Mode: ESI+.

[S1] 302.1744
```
112.0743   56 (C6H10NO+)
123.0434   100 (C7H7O2+)
124.0487   14
131.0513   22
138.0910   28 (C8H12NO+)
141.0708   13
164.1062   39 (C10H14NO+)
169.0636   44 (C12H9O+)
170.0665   14
175.0709   19
179.1299   39 (C11H17NO+•)
180.1009   17 (C10H14NO2+)
180.1361   20
189.0907   18 (C12H13O2+)
215.0647   12
217.0836   13
243.1489   47
302.1737   85 (C18H24NO3+ precursor)
```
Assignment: C18H24NO3+; most likely C18H23NO3 as [M+H]+. No structure assigned. This scan alone may not settle the call. Estimated probability 0.88. Elutes at 6.4 min.

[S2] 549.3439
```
166.0860   1
180.1006   1
227.1533   2
241.1707   1
299.1752   49
300.1828   100 (C18H24N2O2+•)
301.1875   31
302.1913   4
424.2586   21
425.2656   19
426.2729   12 (C25H36N3O3+)
427.2758   3
549.3433   30 (C32H45N4O4+ precursor)
```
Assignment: C32H45N4O4+; most likely C32H44N4O4 as [M+H]+. No structure assigned. This scan alone may not settle the call. Estimated probability 0.77. Elutes at 6.1 min.

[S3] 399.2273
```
107.0482   30 (C7H7O+)
108.0526   3
108.0801   24 (C7H10N+)
126.0921   3
150.0906   18 (C9H12NO+)
151.0940   2
166.0870   3
168.1012   100 (C9H14NO2+)
169.1022   13
170.1086   2
180.0998   6
200.1277   3
214.1227   3
215.1221   3
233.1636   5 (C14H21N2O+)
274.1410   18
275.1753   15
293.1848   13 (C16H25N2O3+)
```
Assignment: C23H31N2O4+; most likely C23H30N2O4 as [M+H]+. No structure assigned. Estimated probability 0.83. Elutes at 6.1 min.

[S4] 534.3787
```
147.1152   7 (C11H15+)
161.0951   7 (C11H13O+)
161.1320   10 (C12H17+)
165.0906   8 (C10H13O2+)
178.1202   8
281.2244   12 (C21H29+)
299.2361   33 (C21H31O+)
300.2360   7
317.2459   21 (C21H33O2+)
427.3199   27 (C28H43O3+)
428.3221   10
456.3456   33 (C29H46NO3+)
457.3470   8
474.3574   100
475.3601   33
516.3665   16 (C31H50NO5+)
517.3677   7
534.3777   59 (C31H52NO6+ precursor)
```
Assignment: C31H52NO6+; most likely C31H51NO6 as [M+H]+. No structure assigned. Estimated probability 0.73. Elutes at 6.2 min.

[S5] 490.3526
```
121.0642   8 (C8H9O+)
161.0954   6 (C11H13O+)
161.1315   22 (C12H17+)
165.0907   7 (C10H13O2+)
178.1225   6 (C11H16NO+)
255.2095   24 (C19H27+)
256.2136   5
273.2207   65 (C19H29O+)
274.2234   15
383.2932   29 (C26H39O2+)
384.2964   9
412.3196   32 (C27H42NO2+)
413.3216   10
430.3312   100
431.3339   29
432.3344   7
472.3408   17 (C29H46NO4+)
490.3519   43 (C29H48NO5+ precursor)
```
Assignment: C29H48NO5+; most likely C29H47NO5 as [M+H]+. No structure assigned. Likely class: Steroids and steroid derivatives. Estimated probability 0.94. Elutes at 6.1 min.
Possible structures for C29H47NO5 [M+H]+ (probability): 0.15 CC(=O)OC1CC(CO)CNC12OC1CC3C4CCC5CC(O)CCC5(C)C4CCC3(C)C1C2C (in silico); 0.03 CC(=O)OC1CCC2(C)C(CCC3C2CCC2(C)C3CC3OC4(NCC(CO)CC4O)C(C)C32)C1 (in silico); 0.82 other

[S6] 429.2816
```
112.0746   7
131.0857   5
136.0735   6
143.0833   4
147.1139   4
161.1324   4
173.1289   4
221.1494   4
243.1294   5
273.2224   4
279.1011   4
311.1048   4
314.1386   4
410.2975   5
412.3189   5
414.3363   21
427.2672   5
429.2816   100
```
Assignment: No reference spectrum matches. Formula: undetermined. Elutes at 6.3 min.

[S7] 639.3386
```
108.0452   1
126.0912   1
134.0954   1
138.0927   1
166.0851   1
168.0650   5 (C8H10NO3+)
180.1013   100 (C10H14NO2+)
181.1043   13
182.1078   1
305.1851   4
306.1876   1
345.1809   3
347.1589   36 (C18H23N2O5+)
348.1625   8
349.1619   1
470.2631   6 (C26H36N3O5+)
471.2681   2
```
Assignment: C34H47N4O8+; most likely C34H46N4O8 as [M+H]+. No structure assigned. Estimated probability 0.77. Elutes at 6.3 min.

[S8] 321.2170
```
108.0803   6 (C7H10N+)
119.0843   7 (C9H11+)
120.0815   2
121.0884   5
122.0968   3
123.1047   3
124.1099   3
126.0901   6 (C7H12NO+)
133.0994   3
136.1115   88 (C9H14N+)
137.1147   8
150.1262   3
178.1219   16 (C11H16NO+)
179.1064   3
196.1321   100 (C11H18NO2+)
197.1362   10
261.1952   17 (C16H25N2O+)
262.1996   3
```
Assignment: Tentative composition C18H29N2O3+. Estimated probability 0.81. Elutes at 6.0 min.

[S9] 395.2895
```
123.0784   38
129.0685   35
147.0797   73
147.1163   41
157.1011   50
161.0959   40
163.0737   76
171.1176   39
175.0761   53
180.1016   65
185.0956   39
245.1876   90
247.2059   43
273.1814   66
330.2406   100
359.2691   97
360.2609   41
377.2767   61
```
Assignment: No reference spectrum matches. Formula: undetermined. Precursor loses H2O to 377.2767. Small ions: 147.1163 C11H15+. Elutes at 6.3 min.

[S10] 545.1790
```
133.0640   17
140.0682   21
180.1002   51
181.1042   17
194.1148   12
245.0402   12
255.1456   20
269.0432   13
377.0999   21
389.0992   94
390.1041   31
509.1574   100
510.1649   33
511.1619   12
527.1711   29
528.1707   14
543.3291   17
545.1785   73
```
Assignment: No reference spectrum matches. Ranked ion formulas (unconfirmed): C30H26N4NaO5+ (72% of fragment height). Precursor loses 2 H2O to 509.1574. Elutes at 6.3 min.

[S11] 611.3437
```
108.0800   11 (C7H10N+)
126.0913   3
148.0751   4 (C9H10NO+)
150.0907   37 (C9H12NO+)
151.0927   4
166.0846   11 (C9H12NO2+)
167.0882   4
168.1011   100 (C9H14NO2+)
169.1037   11
180.1008   14 (C10H14NO2+)
233.1656   6
275.1740   40 (C16H23N2O2+)
276.1766   11
277.1517   2
277.1746   2
293.1850   80 (C16H25N2O3+)
294.1869   16
611.3502   2
```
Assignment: Tentative composition C33H47N4O7+. Estimated probability 0.85. Elutes at 6.4 min.

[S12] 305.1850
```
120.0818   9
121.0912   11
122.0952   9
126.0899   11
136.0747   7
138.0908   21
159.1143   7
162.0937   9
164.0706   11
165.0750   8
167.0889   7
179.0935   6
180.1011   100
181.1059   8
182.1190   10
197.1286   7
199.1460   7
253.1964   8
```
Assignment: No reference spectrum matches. Ranked ion formulas (unconfirmed): C17H25N2O3+ (34% of fragment height). Small ions: 138.0908 C8H12NO+, 136.0747 C8H10NO+. Elutes at 6.1 min.

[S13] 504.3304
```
137.0611   14
147.1143   15
150.0869   15
159.1157   21 (C12H15+)
161.1329   34
175.1468   16 (C13H19+)
179.0680   13
180.1025   19
196.0965   19 (C10H14NO3+)
210.1101   22
255.2102   27 (C19H27+)
273.2200   100 (C19H29O+)
274.2225   20
444.3086   62 (C27H42NO4+)
445.3105   29
446.3195   12
486.3222   21
504.3300   13 (C29H46NO6+ precursor)
```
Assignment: Tentative composition C29H46NO6+. This scan alone may not settle the call. Estimated probability 0.87. Elutes at 6.3 min.

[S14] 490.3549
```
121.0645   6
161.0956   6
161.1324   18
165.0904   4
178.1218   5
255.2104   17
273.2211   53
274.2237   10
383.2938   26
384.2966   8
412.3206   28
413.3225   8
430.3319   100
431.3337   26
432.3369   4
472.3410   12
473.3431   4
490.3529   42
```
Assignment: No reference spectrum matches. Formula: undetermined. Precursor loses C2H4O2 to 430.3319. Small ions: 121.0645 C8H9O+. Elutes at 6.2 min.

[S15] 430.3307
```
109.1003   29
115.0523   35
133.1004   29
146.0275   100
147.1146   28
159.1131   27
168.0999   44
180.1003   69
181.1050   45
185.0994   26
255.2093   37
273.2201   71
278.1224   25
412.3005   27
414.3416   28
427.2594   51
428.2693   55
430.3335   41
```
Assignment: Tentative composition C27H44NO3+. Some main peaks are unassigned, so the spectrum may be mixed. Elutes at 6.2 min.

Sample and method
Listed for the study as a whole: Homo sapiens, Rattus norvegicus
Mass spectrometer: maXis
Preparation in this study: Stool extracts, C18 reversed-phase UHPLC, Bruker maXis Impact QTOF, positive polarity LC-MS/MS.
Material: stool
Method: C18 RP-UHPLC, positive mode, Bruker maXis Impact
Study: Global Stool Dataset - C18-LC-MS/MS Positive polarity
Tags: Stool
Repository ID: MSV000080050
